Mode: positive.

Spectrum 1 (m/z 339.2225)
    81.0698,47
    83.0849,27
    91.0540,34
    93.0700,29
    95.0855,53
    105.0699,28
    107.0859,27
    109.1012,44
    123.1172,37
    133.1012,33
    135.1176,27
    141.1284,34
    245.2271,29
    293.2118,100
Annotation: Low-mass fragments fit 141.1284 C9H17O+, 135.1176 C10H15+, 133.1012 C10H13+, 123.1172 C9H15+, 109.1012 C8H13+, 107.0859 C8H11+, 105.0699 C8H9+, 95.0855 C7H11+, 93.0700 C7H9+, 91.0540 C7H7+, 83.0849 C6H11+, 81.0698 C6H9+. Commonly read as 91.0540 (benzyl or tropylium), though other structures fit. tR 5.5 min.

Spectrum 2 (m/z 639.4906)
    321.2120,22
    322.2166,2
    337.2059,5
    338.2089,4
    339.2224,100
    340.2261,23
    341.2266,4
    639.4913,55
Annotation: Ranked ion formulas (unconfirmed): C36H68N2O5P+ (score 0.17, explains 97%). tR 5.5 min.

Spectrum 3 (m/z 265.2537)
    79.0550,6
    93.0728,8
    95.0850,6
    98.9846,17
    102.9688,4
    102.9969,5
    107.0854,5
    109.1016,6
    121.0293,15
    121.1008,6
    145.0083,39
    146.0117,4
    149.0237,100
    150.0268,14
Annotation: Ion formula probably C18H33O+. This spectrum alone may not be enough to confirm it. Some main peaks are unassigned, so the spectrum may be mixed. tR 5.5 min.

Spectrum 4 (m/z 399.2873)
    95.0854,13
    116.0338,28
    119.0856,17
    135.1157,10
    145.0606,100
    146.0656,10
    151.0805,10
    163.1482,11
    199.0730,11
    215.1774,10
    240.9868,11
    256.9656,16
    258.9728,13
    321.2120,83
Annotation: Low-mass fragments fit 163.1482 C12H19+, 145.0606 C5H9N2O3+, 119.0856 C9H11+, 116.0338 C4H6NO3+, 95.0854 C7H11+. tR 5.6 min.

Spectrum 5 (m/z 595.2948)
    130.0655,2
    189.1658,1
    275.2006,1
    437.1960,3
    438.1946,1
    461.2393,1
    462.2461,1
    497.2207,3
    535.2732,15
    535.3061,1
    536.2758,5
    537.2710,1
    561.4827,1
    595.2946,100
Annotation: Precursor loses C2H4O2 to 535.2732. Low-mass fragments fit 130.0655 C9H8N+. tR 5.6 min.

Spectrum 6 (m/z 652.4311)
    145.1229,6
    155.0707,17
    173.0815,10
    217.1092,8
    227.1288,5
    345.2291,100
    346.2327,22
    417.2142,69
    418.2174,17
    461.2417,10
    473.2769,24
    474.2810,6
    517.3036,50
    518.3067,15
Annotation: Ion C32H62NO12+, likely [M+NH4]+ of C32H58O12; structure open. tR 5.6 min.

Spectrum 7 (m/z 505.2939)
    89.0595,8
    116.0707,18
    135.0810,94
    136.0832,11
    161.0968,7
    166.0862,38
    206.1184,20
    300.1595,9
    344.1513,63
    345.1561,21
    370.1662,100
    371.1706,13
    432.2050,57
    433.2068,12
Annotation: Low-mass fragments fit 116.0707 C5H10NO2+, 89.0595 C4H9O2+. tR 5.6 min.

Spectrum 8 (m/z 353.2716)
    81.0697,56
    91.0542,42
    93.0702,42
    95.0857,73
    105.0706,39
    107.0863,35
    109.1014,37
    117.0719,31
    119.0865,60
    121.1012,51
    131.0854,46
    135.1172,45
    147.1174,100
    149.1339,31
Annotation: Ion C21H37O4+, likely [M+H-H2O]+ of C21H38O5; structure open. Estimated probability 0.72. tR 5.7 min.
Fragment ions: 149.1339 C11H17+; 147.1174 C11H15+; 135.1172 C10H15+; 131.0854 C10H11+; 121.1012 C9H13+; 119.0865 C9H11+; 109.1014 C8H13+; 107.0863 C8H11+; 105.0706 C8H9+; 95.0857 C7H11+; 93.0702 C7H9+; 91.0542 C7H7+; 81.0697 C6H9+

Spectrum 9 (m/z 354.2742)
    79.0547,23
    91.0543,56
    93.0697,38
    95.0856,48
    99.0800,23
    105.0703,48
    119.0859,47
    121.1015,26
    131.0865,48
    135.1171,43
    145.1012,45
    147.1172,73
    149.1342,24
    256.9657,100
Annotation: Composition C21H37O4+; not identified further. What was isolated is the M+1 isotope of that ion. Estimated probability 0.97. tR 5.7 min.

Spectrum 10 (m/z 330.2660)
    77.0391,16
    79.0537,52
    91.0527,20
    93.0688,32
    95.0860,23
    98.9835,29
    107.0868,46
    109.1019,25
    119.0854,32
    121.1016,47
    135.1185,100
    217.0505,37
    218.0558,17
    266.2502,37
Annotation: Ion formula probably C18H36NO4+. tR 5.7 min.

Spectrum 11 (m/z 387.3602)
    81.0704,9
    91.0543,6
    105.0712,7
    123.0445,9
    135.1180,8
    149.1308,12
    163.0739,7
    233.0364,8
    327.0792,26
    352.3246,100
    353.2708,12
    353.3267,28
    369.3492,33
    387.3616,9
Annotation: Ranked ion formulas (unconfirmed): C22H47N2O3+ (score 0.90, explains 57%). Top candidate: [M+H]+ of C22H46N2O3. If C22H47N2O3+: main product ions: 369.3492 C22H45N2O2+, 352.3246 C22H42NO2+, 135.1180 C10H15+, 123.0445 C7H7O2+, 105.0712 C8H9+, 91.0543 C7H7+, 81.0704 C6H9+. Precursor loses H2O to 369.3492. tR 5.7 min.

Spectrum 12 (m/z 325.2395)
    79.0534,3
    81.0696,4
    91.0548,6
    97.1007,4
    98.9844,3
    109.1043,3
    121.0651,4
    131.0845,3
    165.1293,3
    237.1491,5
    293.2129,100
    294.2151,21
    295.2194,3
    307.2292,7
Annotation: A weak lead: FA 18:3;O2 methyl ester, C19H32O4, [M+H]+. Estimated probability 0.51. tR 5.7 min.
Fragment ions: 307.2292 C19H31O3+ (loss of H2O); 293.2129 C18H29O3+ (loss of CH4O); 237.1491 C14H21O3+ (loss of C5H12O); 121.0651 C8H9O+; 91.0548 C7H7+

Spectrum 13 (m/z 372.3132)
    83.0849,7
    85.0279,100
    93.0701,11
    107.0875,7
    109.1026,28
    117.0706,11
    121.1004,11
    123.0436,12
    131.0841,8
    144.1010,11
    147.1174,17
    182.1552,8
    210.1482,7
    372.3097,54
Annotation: Ion formula probably C21H42NO4+. Class: Fatty Acyls. Estimated probability 0.90. tR 5.7 min.
Fragment ions: 372.3097 precursor; 182.1552 C11H20NO+ (loss of C10H22O3); 147.1174 C11H15+; 123.0436 C7H7O2+; 117.0706 C9H9+; 109.1026 C8H13+; 93.0701 C7H9+; 85.0279 C4H5O2+; 83.0849 C6H11+

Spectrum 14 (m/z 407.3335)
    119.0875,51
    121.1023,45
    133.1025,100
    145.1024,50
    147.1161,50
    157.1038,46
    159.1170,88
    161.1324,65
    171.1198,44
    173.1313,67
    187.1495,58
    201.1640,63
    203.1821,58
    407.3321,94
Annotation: Composition C29H43O+; not identified further. This ion alone may not settle the call. tR 5.8 min.

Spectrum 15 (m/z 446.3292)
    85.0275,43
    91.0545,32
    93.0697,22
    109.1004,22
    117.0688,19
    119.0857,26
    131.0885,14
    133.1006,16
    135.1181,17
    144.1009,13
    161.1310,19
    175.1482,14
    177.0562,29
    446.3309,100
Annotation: Composition C27H44NO4+; not identified further. Estimated probability 0.97. tR 5.8 min.
Fragment ions: 446.3309 precursor; 177.0562 C10H9O3+; 175.1482 C13H19+; 135.1181 C10H15+; 133.1006 C10H13+; 119.0857 C9H11+; 93.0697 C7H9+; 91.0545 C7H7+

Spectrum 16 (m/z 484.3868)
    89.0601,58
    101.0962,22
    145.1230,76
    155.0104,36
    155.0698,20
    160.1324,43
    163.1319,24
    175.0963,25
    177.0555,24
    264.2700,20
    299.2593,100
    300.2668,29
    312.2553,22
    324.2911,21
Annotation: Low-mass fragments fit 89.0601 C4H9O2+. Commonly read as 89.0601 (polyethylene glycol unit), though other structures fit. tR 5.8 min.

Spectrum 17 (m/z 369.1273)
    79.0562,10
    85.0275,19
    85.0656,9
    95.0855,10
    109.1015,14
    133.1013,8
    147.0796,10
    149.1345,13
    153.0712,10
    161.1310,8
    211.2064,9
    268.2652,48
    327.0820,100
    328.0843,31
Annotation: Ion formula probably C21H22O4P+. This scan alone may not settle the call. Some main peaks are unassigned, so the spectrum may be mixed. tR 5.8 min.

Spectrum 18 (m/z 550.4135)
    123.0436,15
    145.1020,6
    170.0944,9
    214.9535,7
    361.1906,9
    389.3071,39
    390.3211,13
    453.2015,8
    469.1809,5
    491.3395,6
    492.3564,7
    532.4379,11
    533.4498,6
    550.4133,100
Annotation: Precursor loses C3H9N to 491.3395. Low-mass fragments fit 145.1020 C11H13+. tR 5.8 min.

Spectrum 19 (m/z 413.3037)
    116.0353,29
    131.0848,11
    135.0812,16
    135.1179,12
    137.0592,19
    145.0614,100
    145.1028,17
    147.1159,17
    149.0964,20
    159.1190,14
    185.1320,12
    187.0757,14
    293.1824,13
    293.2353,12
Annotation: Ranked ion formulas (unconfirmed): C22H41N2O5+ (score 0.38, explains 69%). Low-mass fragments fit 135.1179 C10H15+, 116.0353 C4H6NO3+. tR 5.9 min.

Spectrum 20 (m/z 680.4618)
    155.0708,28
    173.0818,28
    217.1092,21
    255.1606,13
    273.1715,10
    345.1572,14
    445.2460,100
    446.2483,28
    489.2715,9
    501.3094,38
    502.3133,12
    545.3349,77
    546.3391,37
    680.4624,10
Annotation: Unknown. tR 5.9 min.

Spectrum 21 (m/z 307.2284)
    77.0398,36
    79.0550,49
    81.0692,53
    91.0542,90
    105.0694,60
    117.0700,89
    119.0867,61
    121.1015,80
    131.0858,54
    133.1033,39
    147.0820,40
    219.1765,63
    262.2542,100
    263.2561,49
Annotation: Composition C19H31O3+; not identified further. Estimated probability 1.00. tR 6.0 min.
Fragment ions: 219.1765 C15H23O+ (loss of C4H8O2); 147.0820 C10H11O+ (loss of C9H20O2); 131.0858 C10H11+ (loss of C9H20O3); 121.1015 C9H13+ (loss of C10H18O3); 119.0867 C9H11+ (loss of C10H20O3); 117.0700 C9H9+ (loss of C10H22O3); 105.0694 C8H9+; 91.0542 C7H7+; 81.0692 C6H9+; 79.0550 C6H7+; 77.0398 C6H5+
Possible structures for C19H30O3 [M+H]+ (probability): Oxandrolone, CC12COC(=O)CC1CCC1C2CCC2(C)C1CCC2(C)O 0.17; not listed 0.83

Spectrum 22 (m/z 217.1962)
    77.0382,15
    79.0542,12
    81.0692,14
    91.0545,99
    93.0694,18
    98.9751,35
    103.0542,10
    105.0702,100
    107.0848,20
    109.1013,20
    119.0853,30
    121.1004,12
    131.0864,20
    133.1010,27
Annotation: Ion formula probably C16H25+. Possibly formed in the source. Estimated probability 0.82. tR 6.0 min.
Fragment ions: 133.1010 C10H13+ (loss of C6H12); 131.0864 C10H11+ (loss of C6H14); 119.0853 C9H11+ (loss of C7H14); 109.1013 C8H13+ (loss of C8H12); 105.0702 C8H9+ (loss of C8H16); 103.0542 C8H7+ (loss of C8H18); 93.0694 C7H9+ (loss of C9H16); 91.0545 C7H7+ (loss of C9H18); 81.0692 C6H9+ (loss of C10H16); 79.0542 C6H7+ (loss of C10H18); 77.0382 C6H5+ (loss of C10H20)

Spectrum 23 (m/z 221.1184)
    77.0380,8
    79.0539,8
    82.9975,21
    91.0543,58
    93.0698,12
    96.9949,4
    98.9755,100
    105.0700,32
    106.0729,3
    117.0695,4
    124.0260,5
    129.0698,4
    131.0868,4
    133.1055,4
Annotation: Ion formula probably C13H17O3+. Some main peaks are unassigned, so the spectrum may be mixed. tR 6.0 min.

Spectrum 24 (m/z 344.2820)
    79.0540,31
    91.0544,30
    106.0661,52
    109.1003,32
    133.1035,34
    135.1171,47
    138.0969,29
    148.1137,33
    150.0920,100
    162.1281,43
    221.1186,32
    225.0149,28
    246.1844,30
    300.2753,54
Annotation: Composition C19H38NO4+; not identified further. This scan alone may not settle the call. Estimated probability 0.94. tR 6.0 min.
Fragment ions: 162.1281 C11H16N+ (loss of C8H22O4); 150.0920 C9H12NO+ (loss of C10H26O3); 135.1171 C10H15+; 106.0661 C7H8N+; 91.0544 C7H7+; 79.0540 C6H7+

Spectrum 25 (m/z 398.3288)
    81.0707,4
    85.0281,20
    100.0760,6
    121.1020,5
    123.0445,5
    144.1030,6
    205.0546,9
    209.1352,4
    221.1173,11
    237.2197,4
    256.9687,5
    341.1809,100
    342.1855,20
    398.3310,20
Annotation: Low-mass fragments fit 144.1030 C7H14NO2+, 121.1020 C9H13+, 85.0281 C4H5O2+. tR 6.0 min.

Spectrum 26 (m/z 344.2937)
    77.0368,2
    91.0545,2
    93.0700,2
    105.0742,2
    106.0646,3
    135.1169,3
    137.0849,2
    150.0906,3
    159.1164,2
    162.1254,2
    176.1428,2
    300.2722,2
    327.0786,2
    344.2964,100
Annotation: Low-mass fragments fit 135.1169 C10H15+, 93.0700 C7H9+, 91.0545 C7H7+. Commonly read as 91.0545 (benzyl or tropylium), though other structures fit. tR 6.0 min.

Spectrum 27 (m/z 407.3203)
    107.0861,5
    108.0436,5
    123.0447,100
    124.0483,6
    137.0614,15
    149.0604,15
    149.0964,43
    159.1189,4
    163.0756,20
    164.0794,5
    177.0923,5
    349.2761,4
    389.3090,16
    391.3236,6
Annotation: Precursor loses H2O to 389.3090. Low-mass fragments fit 107.0861 C8H11+. tR 6.1 min.

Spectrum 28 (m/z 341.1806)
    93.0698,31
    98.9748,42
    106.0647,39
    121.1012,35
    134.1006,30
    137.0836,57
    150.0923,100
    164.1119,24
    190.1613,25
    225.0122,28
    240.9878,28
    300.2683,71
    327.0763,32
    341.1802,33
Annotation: Low-mass fragments fit 150.0923 C9H12NO+, 121.1012 C9H13+, 93.0698 C7H9+. tR 6.1 min.

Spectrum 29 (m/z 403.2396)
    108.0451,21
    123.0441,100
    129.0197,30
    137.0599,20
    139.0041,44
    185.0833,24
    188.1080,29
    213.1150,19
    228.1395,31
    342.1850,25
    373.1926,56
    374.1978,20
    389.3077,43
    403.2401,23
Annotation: Ion formula probably C26H31N2O2+. This spectrum alone may not be enough to confirm it. Estimated probability 0.65. tR 6.1 min.
Fragment ions: 403.2401 precursor; 373.1926 C24H25N2O2+ (loss of C2H6); 342.1850 C24H24NO+ (loss of C2H7NO); 228.1395 C15H18NO+ (loss of C11H13NO); 213.1150 C14H15NO+•; 188.1080 C12H14NO+; 185.0833 C12H11NO+•; 137.0599 C8H9O2+; 123.0441 C7H7O2+; 108.0451 C6H6NO+

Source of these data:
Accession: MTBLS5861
